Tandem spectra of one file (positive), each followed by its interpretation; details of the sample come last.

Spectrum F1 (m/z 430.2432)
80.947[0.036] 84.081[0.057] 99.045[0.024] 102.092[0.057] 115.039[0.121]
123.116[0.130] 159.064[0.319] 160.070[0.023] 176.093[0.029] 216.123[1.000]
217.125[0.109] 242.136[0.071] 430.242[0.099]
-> [M+H]+ of C21H35NO8, probably COC(=O)CCC(=O)OCCN1C(C)(C)CC(OC(=O)CCC(=O)OC)CC1(C)C. Likely class: Carboxylic acids and derivatives. Eluted at 207 s.
Possible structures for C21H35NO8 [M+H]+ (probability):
COC(=O)CCC(=O)OCCN1C(C)(C)CC(OC(=O)CCC(=O)OC)CC1(C)C 0.78
none of these 0.22
Peaks:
84.081 C5H10N+ tetrahydropyridinium (piperidine type)
102.092 C5H12NO+
115.039 C5H7O3+ from *C(=O)CCC(=O)OC
123.116 C9H15+
216.123 C10H18NO4+
430.242 precursor

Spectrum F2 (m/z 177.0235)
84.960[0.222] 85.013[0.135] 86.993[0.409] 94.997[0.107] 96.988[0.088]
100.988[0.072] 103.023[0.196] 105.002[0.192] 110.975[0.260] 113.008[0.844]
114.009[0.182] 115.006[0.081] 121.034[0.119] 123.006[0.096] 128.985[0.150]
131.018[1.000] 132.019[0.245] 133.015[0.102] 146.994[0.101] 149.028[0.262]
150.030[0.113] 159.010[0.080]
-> Neutral losses: CO to 149.028, CH2O2 to 131.018, CH2O2 + H2O to 113.008, C2H2O3 to 103.023. No formula scored well. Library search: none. Eluted at 19 s.

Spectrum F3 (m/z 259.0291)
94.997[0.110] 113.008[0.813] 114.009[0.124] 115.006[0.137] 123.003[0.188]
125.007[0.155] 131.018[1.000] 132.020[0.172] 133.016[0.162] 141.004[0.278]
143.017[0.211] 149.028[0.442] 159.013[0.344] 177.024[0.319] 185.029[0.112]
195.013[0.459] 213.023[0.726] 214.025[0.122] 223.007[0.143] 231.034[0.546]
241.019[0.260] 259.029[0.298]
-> Neutral losses: H2O to 241.019, CO to 231.034, CH2O2 to 213.023, CH2O2 + H2O to 195.013. No formula scored well. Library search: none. Eluted at 22 s.

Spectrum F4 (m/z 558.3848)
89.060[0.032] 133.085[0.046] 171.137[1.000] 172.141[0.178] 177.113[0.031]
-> [M+NH4]+ of C26H52O11, probably CCCCCCCC(=O)OCCOCCOCCOCCOCCOCCOCCOCCOCCO. Likely class: Fatty Acyls. Eluted at 334 s.
Possible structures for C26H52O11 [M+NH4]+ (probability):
CCCCCCCC(=O)OCCOCCOCCOCCOCCOCCOCCOCCOCCO 0.73
CCCCC(CC)C(=O)OCCOCCOCCOCCOCCOCCOCCOCCOCCO 0.05
none of these 0.22
Peaks:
133.085 C6H13O3+ from *CCOCCOCCO
171.137 C10H19O2+ from *CCOC(=O)CCCCCCC

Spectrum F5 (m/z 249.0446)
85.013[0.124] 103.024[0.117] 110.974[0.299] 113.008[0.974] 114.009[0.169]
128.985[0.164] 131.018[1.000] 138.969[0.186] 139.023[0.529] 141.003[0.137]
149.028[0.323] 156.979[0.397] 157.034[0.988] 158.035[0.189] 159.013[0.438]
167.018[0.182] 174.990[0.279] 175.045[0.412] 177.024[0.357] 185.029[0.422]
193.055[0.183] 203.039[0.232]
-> Neutral losses: CH2O2 to 203.039, CH2O2 + H2O to 185.029, C2H2O3 to 175.045. No formula scored well. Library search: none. Eluted at 19 s.

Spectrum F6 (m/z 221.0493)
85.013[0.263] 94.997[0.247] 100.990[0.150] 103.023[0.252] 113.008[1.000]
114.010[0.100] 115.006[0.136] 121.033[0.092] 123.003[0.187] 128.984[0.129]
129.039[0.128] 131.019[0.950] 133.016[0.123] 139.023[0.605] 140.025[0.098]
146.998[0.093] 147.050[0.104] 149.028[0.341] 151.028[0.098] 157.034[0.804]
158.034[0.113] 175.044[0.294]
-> Neutral losses: CH2O2 to 175.044, CH2O2 + H2O to 157.034, C2H2O3 to 147.050. No formula scored well. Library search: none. Eluted at 20 s.

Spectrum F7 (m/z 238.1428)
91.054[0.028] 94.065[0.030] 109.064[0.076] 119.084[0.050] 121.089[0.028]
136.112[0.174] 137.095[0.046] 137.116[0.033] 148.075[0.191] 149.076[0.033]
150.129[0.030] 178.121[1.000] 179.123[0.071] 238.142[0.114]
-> Ion C13H20NO3+, likely [M+H]+ of C13H19NO3; structure open. Eluted at 297 s.

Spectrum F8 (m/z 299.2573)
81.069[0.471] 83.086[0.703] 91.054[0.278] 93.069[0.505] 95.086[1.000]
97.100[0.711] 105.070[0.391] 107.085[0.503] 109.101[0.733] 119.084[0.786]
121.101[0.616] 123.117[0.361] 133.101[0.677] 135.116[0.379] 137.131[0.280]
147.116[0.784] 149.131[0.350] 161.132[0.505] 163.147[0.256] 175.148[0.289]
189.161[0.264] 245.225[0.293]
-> Tentatively the lipid FA 18:1;O (C18H34O3, [M+H]+). Eluted at 337 s.
Peaks:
81.069 C6H9+
83.086 C6H11+
91.054 C7H7+
93.069 C7H9+
95.086 C7H11+
97.100 C7H13+
105.070 C8H9+
107.085 C8H11+
109.101 C8H13+
119.084 C9H11+
121.101 C9H13+
123.117 C9H15+
133.101 C10H13+
135.116 C10H15+
137.131 C10H17+
161.132 C12H17+
163.147 C12H19+
245.225 C18H29+

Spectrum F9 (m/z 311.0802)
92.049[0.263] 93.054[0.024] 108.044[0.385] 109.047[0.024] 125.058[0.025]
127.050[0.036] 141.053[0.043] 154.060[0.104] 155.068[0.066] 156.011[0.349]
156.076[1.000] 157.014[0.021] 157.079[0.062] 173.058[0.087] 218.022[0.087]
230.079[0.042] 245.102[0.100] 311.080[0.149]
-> [M+H]+ of C12H14N4O4S, probably Sulfadimethoxine, COc1cc(NS(=O)(=O)c2ccc(N)cc2)nc(OC)n1. Likely class: Benzene and substituted derivatives. Eluted at 235 s.
Possible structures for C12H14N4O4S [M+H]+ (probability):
Sulfadimethoxine, COc1cc(NS(=O)(=O)c2ccc(N)cc2)nc(OC)n1 0.79
sulphamoprine, COc1cc(OC)nc(NS(=O)(=O)c2ccc(N)cc2)n1 0.09
Sulfadoxine, COc1ncnc(NS(=O)(=O)c2ccc(N)cc2)c1OC 0.05
none of these 0.07
Peaks:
92.049 C6H6N+ from *c1ccc(N)cc1
108.044 C6H6NO+
154.060 C6H8N3O2+ from *Nc1cc(OC)nc(OC)n1
156.011 C6H6NO2S+ from *S(=O)(=O)c1ccc(N)cc1
156.076 C6H10N3O2+ from *Nc1cc(OC)nc(OC)n1
173.058 C6H9N2O4+
245.102 C12H13N4O2+
311.080 precursor

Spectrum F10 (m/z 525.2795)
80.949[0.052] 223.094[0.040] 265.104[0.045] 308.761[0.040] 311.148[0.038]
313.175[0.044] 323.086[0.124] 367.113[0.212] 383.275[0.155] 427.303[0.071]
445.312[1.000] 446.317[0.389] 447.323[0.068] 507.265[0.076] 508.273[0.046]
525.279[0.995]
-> Tentatively CCCCCCCCCCOCCOCCOCCOCCOCCOCCOP(=O)(O)O or a related isomer (C22H47O10P, [M+Na]+). Eluted at 345 s.
Possible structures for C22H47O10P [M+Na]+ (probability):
CCCCCCCCCCOCCOCCOCCOCCOCCOCCOP(=O)(O)O 0.63
none of these 0.37
Peaks:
313.175 C13H30O6P+
323.086 C10H21NaO8P+
367.113 C12H25NaO9P+
383.275 C20H40NaO5+
427.303 C22H44NaO6+
445.312 C22H46NaO7+
525.279 precursor

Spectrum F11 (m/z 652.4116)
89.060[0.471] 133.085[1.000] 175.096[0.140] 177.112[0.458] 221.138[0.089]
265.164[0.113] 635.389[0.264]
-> [M+NH4]+ of C28H58O15, probably HO-PEG14-OH, OCCOCCOCCOCCOCCOCCOCCOCCOCCOCCOCCOCCOCCOCCO. Likely class: Organooxygen compounds. Eluted at 209 s.
Possible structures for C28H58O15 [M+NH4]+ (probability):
HO-PEG14-OH, OCCOCCOCCOCCOCCOCCOCCOCCOCCOCCOCCOCCOCCOCCO 0.85
none of these 0.15
Peaks:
89.060 C4H9O2+ from *CCOCCO
175.096 C8H15O4+
177.112 C8H17O4+ from *CCOCCOCCOCCO
221.138 C10H21O5+ from *CCOCCOCCOCCOCCO
265.164 C12H25O6+ from *CCOCCOCCOCCOCCOCCO
635.389 C28H59O15+

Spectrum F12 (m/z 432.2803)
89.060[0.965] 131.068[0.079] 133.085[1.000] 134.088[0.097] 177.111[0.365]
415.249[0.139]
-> [M+NH4]+ of C18H38O10, probably Nonaethylene glycol, OCCOCCOCCOCCOCCOCCOCCOCCOCCO. Likely class: Organooxygen compounds. Eluted at 179 s.
Possible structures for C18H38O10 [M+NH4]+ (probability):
Nonaethylene glycol, OCCOCCOCCOCCOCCOCCOCCOCCOCCO 0.87
none of these 0.13
Peaks:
89.060 C4H9O2+ from *CCOCCO
133.085 C6H13O3+ from *CCOCCOCCO
177.111 C8H17O4+ from *CCOCCOCCOCCO

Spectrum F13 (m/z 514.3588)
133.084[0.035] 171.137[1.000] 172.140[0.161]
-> [M+NH4]+ of C24H48O10; best candidate, uncertain: CCCCCCCC(=O)OCCOCCOCCOCCOCCOCCOCCOCCO. This scan alone may not settle the call. Eluted at 332 s.
Possible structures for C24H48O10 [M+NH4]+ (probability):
CCCCCCCC(=O)OCCOCCOCCOCCOCCOCCOCCOCCO 0.64
none of these 0.36
Peaks:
171.137 C10H19O2+

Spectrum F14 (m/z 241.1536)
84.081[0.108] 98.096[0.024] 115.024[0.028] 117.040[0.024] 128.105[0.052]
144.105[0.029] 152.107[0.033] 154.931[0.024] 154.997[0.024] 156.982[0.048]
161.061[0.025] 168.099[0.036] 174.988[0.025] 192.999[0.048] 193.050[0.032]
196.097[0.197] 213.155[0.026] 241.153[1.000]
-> Neutral losses: C2H7N to 196.097. Small ions: 98.096 C6H12N+, 84.081 C5H10N+. Commonly read as 84.081 (lysine or pipecolate immonium), though other structures fit. No formula scored well. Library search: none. Eluted at 26 s.

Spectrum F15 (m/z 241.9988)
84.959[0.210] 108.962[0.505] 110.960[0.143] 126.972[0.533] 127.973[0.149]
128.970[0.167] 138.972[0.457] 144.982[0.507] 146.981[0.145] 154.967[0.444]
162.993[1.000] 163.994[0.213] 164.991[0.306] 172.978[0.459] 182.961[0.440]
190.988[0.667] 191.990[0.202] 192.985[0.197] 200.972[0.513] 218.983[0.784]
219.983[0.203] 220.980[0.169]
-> Reads as inorganic or metal-containing ion. Eluted at 13 s.

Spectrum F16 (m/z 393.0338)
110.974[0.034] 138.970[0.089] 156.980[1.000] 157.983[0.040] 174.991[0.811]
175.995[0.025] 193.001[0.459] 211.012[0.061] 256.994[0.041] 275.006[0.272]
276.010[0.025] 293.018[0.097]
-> Ranked ion formulas (unconfirmed): C12H14N2O11P+ (score 0.15, explains 96%); C11H13N4O10S+ (score 0.10, explains 98%). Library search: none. Eluted at 23 s.

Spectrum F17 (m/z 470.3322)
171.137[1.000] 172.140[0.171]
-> [M+NH4]+ of C22H44O9, probably CCCCCCCC(=O)OCCOCCOCCOCCOCCOCCOCCO. Likely class: Fatty Acyls. Eluted at 330 s.
Possible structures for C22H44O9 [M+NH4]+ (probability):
CCCCCCCC(=O)OCCOCCOCCOCCOCCOCCOCCO 0.72
none of these 0.28
Peaks:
171.137 C10H19O2+ from *CCOC(=O)CCCCCCC

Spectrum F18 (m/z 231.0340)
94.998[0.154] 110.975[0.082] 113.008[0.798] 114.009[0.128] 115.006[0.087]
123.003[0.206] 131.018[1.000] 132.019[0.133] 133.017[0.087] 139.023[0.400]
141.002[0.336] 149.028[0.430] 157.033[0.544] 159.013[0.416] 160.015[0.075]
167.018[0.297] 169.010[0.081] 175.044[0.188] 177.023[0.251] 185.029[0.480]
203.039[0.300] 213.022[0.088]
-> Neutral losses: CO to 203.039, CH2O2 to 185.029, CH2O2 + H2O to 167.018, C2H2O3 to 157.033. No formula scored well. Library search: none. Eluted at 20 s.

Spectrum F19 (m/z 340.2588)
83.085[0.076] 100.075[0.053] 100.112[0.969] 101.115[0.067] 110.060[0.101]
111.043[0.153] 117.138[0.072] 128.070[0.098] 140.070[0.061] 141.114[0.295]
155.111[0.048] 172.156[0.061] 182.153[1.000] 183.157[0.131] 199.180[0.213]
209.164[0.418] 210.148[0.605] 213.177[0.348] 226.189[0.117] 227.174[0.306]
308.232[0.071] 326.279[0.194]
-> Best ion formula, uncertain: C18H34N3O3+. Eluted at 227 s.
Possible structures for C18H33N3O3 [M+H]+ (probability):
O=C1CCCCCNC(=O)CCCCC(=O)NCCCCCCN1 (in silico) 0.23
none of these 0.77
Peaks:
83.085 C6H11+
100.075 C5H10NO+
100.112 C6H14N+
110.060 C6H8NO+
117.138 C6H17N2+
128.070 C6H10NO2+
140.070 C7H10NO2+
182.153 C11H20NO+
199.180 C11H23N2O+
209.164 C12H21N2O+
210.148 C12H20NO2+
227.174 C12H23N2O2+
308.232 C17H30N3O2+

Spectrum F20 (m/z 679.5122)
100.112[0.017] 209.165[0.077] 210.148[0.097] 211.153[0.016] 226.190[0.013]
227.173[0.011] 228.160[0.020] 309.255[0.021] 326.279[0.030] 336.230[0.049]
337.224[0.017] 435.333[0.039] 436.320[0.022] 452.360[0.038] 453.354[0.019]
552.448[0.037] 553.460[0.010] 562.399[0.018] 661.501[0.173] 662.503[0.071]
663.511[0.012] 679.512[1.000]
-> [M+H]+ of C36H66N6O6; best candidate, uncertain: O=C1CCCCC(=O)NCCCCCCNC(=O)CCCCC(=O)NCCCCCCNC(=O)CCCCC(=O)NCCCCCCN1. Eluted at 227 s.
Possible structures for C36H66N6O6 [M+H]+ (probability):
O=C1CCCCC(=O)NCCCCCCNC(=O)CCCCC(=O)NCCCCCCNC(=O)CCCCC(=O)NCCCCCCN1 0.60
none of these 0.40
Peaks:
100.112 C6H14N+
209.165 C12H21N2O+
228.160 C12H22NO3+
309.255 C18H33N2O2+
326.279 C18H36N3O2+
336.230 C18H30N3O3+
337.224 C17H29N4O3+
436.320 C24H42N3O4+
452.360 C24H46N5O3+
453.354 C23H45N6O3+
552.448 C30H58N5O4+
562.399 C30H52N5O5+
661.501 C36H65N6O5+
679.512 precursor

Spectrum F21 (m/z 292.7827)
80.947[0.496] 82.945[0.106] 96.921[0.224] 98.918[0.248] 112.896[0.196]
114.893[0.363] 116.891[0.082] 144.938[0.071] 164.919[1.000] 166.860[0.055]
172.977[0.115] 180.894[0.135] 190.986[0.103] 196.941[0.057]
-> Reads as inorganic or metal-containing ion. This scan alone may not settle the call. Eluted at 15 s.

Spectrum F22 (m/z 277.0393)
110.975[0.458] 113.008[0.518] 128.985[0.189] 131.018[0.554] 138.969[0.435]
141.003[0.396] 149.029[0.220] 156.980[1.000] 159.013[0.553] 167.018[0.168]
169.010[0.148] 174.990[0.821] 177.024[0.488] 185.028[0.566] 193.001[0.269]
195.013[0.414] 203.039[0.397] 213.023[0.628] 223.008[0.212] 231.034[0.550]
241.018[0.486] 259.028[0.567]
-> Neutral losses: H2O to 259.028, 2 H2O to 241.018, CH2O2 to 231.034, CH2O2 + H2O to 213.023. No formula scored well. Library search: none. Eluted at 21 s.

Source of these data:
Source given for the study: fish gut microbiome
Instrument: maXis
Material: gut microbiome culture with seaweed
Method: maXis LC-MS/MS
Data set: Seaweed Digestion Cultures
